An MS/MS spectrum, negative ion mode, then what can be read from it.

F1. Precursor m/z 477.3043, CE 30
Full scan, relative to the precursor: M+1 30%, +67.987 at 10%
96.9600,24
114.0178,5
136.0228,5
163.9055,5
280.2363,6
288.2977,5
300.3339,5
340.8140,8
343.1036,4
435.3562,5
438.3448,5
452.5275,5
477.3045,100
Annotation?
Composition C28H45O4S-; not identified further. A better scan would help confirm this. RT = 6.3 min

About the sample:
Source: Helicoverpa armigera
Acquired on: Thermo Fusion Tribrid Orbitrap
Material: whole larvae
Treatment: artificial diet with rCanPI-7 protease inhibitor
Time: mid response (12-24 h)
Medium: artificial diet
Method: negative mode
Run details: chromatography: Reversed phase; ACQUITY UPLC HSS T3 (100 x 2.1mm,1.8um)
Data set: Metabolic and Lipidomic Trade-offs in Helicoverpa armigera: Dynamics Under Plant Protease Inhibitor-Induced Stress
